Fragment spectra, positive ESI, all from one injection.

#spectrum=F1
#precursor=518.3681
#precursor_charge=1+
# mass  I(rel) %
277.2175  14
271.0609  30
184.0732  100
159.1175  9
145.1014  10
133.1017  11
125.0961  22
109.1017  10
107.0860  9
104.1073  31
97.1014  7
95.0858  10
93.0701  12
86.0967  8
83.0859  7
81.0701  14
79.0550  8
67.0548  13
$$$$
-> By mass alone: 145.1014 C11H13+, 133.1017 C10H13+, 125.0961 C8H13O+, 109.1017 C8H13+, 107.0860 C8H11+, 104.1073 C5H14NO+, 97.1014 C7H13+, 95.0858 C7H11+, 93.0701 C7H9+, 86.0967 C5H12N+, 83.0859 C6H11+, 81.0701 C6H9+, 67.0548 C5H7+. Possible markers: 104.1073 (choline). RT 5.5 min.

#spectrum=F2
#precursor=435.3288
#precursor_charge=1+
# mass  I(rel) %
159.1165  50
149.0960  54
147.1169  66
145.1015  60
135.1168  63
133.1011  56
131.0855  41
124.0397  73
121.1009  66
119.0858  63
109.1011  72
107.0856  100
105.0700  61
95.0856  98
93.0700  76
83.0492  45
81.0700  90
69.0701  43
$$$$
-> Candidate ion formulas, none certain: C27H47O2S+, score 0.18. By mass alone: 159.1165 C12H15+, 149.0960 C10H13O+, 147.1169 C11H15+, 145.1015 C11H13+, 135.1168 C10H15+, 133.1011 C10H13+, 131.0855 C10H11+, 124.0397 C6H6NO2+, 121.1009 C9H13+, 119.0858 C9H11+, 109.1011 C8H13+, 107.0856 C8H11+, 105.0700 C8H9+, 95.0856 C7H11+, 93.0700 C7H9+, 83.0492 C5H7O+, 81.0700 C6H9+, 69.0701 C5H9+. RT 5.4 min.

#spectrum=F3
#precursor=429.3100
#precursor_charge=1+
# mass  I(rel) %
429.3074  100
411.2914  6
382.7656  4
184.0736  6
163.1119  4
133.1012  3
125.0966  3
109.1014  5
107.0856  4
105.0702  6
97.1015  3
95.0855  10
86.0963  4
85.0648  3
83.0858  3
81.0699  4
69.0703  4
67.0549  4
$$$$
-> By mass alone: 163.1119 C11H15O+, 133.1012 C10H13+, 125.0966 C8H13O+, 109.1014 C8H13+, 107.0856 C8H11+, 105.0702 C8H9+, 97.1015 C7H13+, 95.0855 C7H11+, 86.0963 C5H12N+, 85.0648 C5H9O+, 83.0858 C6H11+, 81.0699 C6H9+, 69.0703 C5H9+. RT 5.7 min.

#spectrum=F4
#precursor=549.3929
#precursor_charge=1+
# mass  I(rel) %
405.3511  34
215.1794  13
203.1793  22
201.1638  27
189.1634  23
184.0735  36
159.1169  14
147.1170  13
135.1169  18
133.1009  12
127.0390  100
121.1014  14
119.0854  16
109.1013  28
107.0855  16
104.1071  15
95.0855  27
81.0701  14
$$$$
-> By mass alone: 159.1169 C12H15+, 147.1170 C11H15+, 135.1169 C10H15+, 133.1009 C10H13+, 127.0390 C6H7O3+, 121.1014 C9H13+, 119.0854 C9H11+, 109.1013 C8H13+, 107.0855 C8H11+, 104.1071 C5H14NO+, 95.0855 C7H11+, 81.0701 C6H9+. RT 5.3 min.

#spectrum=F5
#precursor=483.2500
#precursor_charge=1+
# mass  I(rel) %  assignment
483.2475  100  precursor
462.1467  3
371.0073  3
337.2734  14  C21H37O3+ (C2H4NaO4P lost)
293.2099  2
184.0735  3
146.9819  69  C2H5NaO4P+
121.1009  4  C9H13+
119.0850  2
109.1009  4  C8H13+
107.0853  4  C8H11+
95.0855  13  C7H11+
93.0701  8  C7H9+
83.0857  4  C6H11+
81.0700  14  C6H9+
69.0701  9  C5H9+
67.0546  10  C5H7+
55.0548  4  C4H7+
$$$$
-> Ion formula probably C23H41NaO7P+. Another ion of the same compound would help confirm this. Confidence 0.72. RT 6.0 min.

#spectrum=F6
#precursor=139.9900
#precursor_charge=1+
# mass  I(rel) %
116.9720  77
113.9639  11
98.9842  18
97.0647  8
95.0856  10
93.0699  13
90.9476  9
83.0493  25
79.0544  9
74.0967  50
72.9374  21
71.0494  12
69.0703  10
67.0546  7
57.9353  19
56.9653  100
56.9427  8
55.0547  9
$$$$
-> Reads as inorganic or metal-containing ion. Confidence 0.80. RT 6.1 min.

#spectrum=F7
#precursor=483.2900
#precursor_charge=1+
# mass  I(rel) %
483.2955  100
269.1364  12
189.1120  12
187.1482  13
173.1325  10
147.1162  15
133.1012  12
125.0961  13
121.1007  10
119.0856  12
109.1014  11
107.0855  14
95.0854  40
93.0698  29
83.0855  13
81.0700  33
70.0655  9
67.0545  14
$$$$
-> By mass alone: 173.1325 C13H17+, 147.1162 C11H15+, 133.1012 C10H13+, 125.0961 C8H13O+, 121.1007 C9H13+, 119.0856 C9H11+, 109.1014 C8H13+, 107.0855 C8H11+, 95.0854 C7H11+, 93.0698 C7H9+, 83.0855 C6H11+, 81.0700 C6H9+, 70.0655 C4H8N+, 67.0545 C5H7+. Possible markers: 70.0655 (proline immonium). RT 5.3 min.

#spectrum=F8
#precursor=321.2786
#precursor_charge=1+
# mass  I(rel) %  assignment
321.2771  77  precursor
303.2309  69
289.1793  23
159.1168  25  C12H15+ (C9H22O2 lost)
147.1165  23  C11H15+ (C10H22O2 lost)
133.1014  26  C10H13+ (C11H24O2 lost)
121.1013  26  C9H13+
119.0856  27  C9H11+
109.1013  42  C8H13+
107.0856  31  C8H11+
105.0698  24  C8H9+
95.0856  82  C7H11+
93.0699  40  C7H9+
81.0701  100  C6H9+
79.0544  32  C6H7+
69.0702  51  C5H9+
67.0546  80  C5H7+
55.0547  23  C4H7+
$$$$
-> Tentatively the lipid FA 20:2;O methyl ester (C21H38O3, [M+H-H2O]+). Confidence 0.80. RT 6.0 min.

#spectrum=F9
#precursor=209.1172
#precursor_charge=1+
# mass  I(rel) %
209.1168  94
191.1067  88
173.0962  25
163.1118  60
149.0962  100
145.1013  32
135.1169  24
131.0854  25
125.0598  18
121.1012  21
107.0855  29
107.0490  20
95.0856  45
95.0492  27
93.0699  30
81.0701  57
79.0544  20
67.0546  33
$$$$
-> Mass differences fit H2O to 191.1067, CH2O2 to 163.1118, C2H4O2 to 149.0962, CH2O2 + H2O to 145.1013. By mass alone: 163.1118 C11H15O+, 149.0962 C10H13O+, 145.1013 C11H13+, 135.1169 C10H15+, 131.0854 C10H11+, 125.0598 C7H9O2+, 121.1012 C9H13+, 107.0855 C8H11+, 107.0490 C7H7O+, 95.0856 C7H11+, 95.0492 C6H7O+, 93.0699 C7H9+, 81.0701 C6H9+, 79.0544 C6H7+, 67.0546 C5H7+. RT 5.5 min.

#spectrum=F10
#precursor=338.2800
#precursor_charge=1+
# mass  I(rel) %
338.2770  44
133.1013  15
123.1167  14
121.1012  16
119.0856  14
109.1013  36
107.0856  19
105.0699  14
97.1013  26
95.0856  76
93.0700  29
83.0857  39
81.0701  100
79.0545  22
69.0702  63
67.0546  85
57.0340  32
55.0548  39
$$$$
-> By mass alone: 133.1013 C10H13+, 123.1167 C9H15+, 121.1012 C9H13+, 119.0856 C9H11+, 109.1013 C8H13+, 107.0856 C8H11+, 105.0699 C8H9+, 97.1013 C7H13+, 95.0856 C7H11+, 93.0700 C7H9+, 83.0857 C6H11+, 81.0701 C6H9+, 79.0545 C6H7+, 69.0702 C5H9+, 67.0546 C5H7+, 57.0340 C3H5O+, 55.0548 C4H7+. RT 5.7 min.

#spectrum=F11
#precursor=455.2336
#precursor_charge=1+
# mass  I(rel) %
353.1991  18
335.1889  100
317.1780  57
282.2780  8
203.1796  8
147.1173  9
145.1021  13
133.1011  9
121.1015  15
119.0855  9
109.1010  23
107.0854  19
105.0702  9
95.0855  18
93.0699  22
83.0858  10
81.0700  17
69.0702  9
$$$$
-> Candidate ion formulas, none certain: C29H31N2O3+, score 0.36. By mass alone: 147.1173 C11H15+, 133.1011 C10H13+, 121.1015 C9H13+, 119.0855 C9H11+, 109.1010 C8H13+, 107.0854 C8H11+, 105.0702 C8H9+, 95.0855 C7H11+, 93.0699 C7H9+, 83.0858 C6H11+, 81.0700 C6H9+, 69.0702 C5H9+. RT 5.9 min.

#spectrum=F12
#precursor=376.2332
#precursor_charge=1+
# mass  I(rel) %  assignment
276.1967  16  C17H26NO2+ (CH8O5 lost)
195.1017  17  C11H15O3+ (C7H19NO4 lost)
185.1169  24  C10H17O3+ (C8H17NO4 lost)
173.1174  68  C9H17O3+
167.1067  71  C10H15O2+
155.1067  24  C9H15O2+
149.0963  36  C10H13O+
131.0857  18  C10H11+
123.0803  25  C8H11O+
121.1013  52  C9H13+
119.0855  21  C9H11+
113.0962  54  C7H13O+
109.1011  24  C8H13+
107.0855  17  C8H11+
95.0855  100  C7H11+
93.0700  19  C7H9+
81.0701  11  C6H9+
67.0545  23  C5H7+
$$$$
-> Ion formula probably C18H34NO7+. Confidence 0.82. RT 5.4 min.

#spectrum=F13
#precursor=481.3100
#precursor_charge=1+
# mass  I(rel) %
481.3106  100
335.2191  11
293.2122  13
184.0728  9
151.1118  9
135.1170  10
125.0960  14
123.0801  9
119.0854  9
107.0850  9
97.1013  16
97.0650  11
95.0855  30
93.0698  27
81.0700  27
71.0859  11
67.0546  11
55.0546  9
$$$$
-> Candidate ion formulas, none certain: C26H45N2O4S+, score 0.12. By mass alone: 151.1118 C10H15O+, 135.1170 C10H15+, 125.0960 C8H13O+, 123.0801 C8H11O+, 119.0854 C9H11+, 107.0850 C8H11+, 97.1013 C7H13+, 97.0650 C6H9O+, 95.0855 C7H11+, 93.0698 C7H9+, 81.0700 C6H9+, 71.0859 C5H11+, 67.0546 C5H7+, 55.0546 C4H7+. RT 5.4 min.

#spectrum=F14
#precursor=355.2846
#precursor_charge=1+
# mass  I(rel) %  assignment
355.2892  35
294.2437  33
147.1170  24  C11H15+
123.1169  24  C9H15+
121.1012  25  C9H13+
109.1012  43  C8H13+
107.0854  40  C8H11+
100.1122  100
97.1012  40  C7H13+
95.0855  73  C7H11+
93.0700  28  C7H9+
83.0856  44  C6H11+
81.0700  75  C6H9+
71.0861  32  C5H11+
69.0704  42  C5H9+
67.0546  51  C5H7+
57.0704  31  C4H9+
55.0547  25  C4H7+
$$$$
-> Ion formula C21H39O4+; adduct and structure open. Confidence 1.00. RT 5.5 min.

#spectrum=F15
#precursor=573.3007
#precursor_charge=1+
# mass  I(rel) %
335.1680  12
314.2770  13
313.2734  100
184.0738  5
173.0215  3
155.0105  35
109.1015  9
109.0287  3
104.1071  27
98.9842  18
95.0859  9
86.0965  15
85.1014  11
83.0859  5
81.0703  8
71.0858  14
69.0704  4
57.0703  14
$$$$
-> By mass alone: 109.1015 C8H13+, 104.1071 C5H14NO+, 95.0859 C7H11+, 86.0965 C5H12N+, 85.1014 C6H13+, 81.0703 C6H9+, 71.0858 C5H11+, 57.0703 C4H9+. Possible markers: 104.1071 (choline). RT 6.0 min.

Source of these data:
Source given for the study: C57BL/6N
Acquired on: Q Exactive
Method: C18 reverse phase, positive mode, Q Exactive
Material: control food
Latitude and longitude as deposited: 42.06 N, 87.67 W
Time: surgery
Extract: methanol-water (1:1)
Study: ONR Primary - Stool
Repository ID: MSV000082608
